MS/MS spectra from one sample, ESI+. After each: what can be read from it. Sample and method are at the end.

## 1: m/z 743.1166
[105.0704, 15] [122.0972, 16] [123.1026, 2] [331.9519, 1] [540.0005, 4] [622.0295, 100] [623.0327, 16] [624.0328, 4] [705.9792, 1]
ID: Small ions: 122.0972 C8H12N+, 105.0704 C8H9+. It comes off at 43 s.

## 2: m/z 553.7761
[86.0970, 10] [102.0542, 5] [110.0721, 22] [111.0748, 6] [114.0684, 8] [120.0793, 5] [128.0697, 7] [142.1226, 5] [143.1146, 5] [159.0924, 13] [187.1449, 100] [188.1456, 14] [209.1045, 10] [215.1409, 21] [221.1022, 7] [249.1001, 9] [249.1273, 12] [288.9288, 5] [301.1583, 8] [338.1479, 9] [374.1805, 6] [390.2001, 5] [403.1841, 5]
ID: Small ions: 159.0924 C10H11N2+, 86.0970 C5H12N+. It comes off at 239 s.

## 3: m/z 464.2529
[86.0995, 12] [91.0547, 5] [C7H7+] [110.0715, 23] [C5H8N3+] [116.0684, 8] [120.0808, 12] [C8H10N+] [128.0706, 6] [C6H10NO2+] [129.1015, 12] [136.0760, 5] [C8H10NO+] [141.1031, 5] [C7H13N2O+] [159.0901, 10] [C8H12N2Na+] [171.0749, 5] [C5H12N2NaO3+] [173.1172, 5] [C9H17O3+] [226.1179, 5] [388.8941, 5] [391.1884, 5] [C23H28NaO4+ (C2H7N3 lost)] [464.2521, 100] [precursor]
ID: Likely formula C25H35N3O4 ([M+Na]+, ion C25H35N3NaO4+). Another ion of the same compound would help confirm this. It comes off at 187 s.

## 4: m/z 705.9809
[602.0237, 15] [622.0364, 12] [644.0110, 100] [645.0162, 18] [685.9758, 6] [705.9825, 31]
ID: No annotation. It comes off at 116 s.

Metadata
Sample origin: Mus musculus
MS platform: maXis
Genotype: TH-Cre
Treatment: activating DREADD virus with C21
Time: day 1 of C21
Material: feces
Accession: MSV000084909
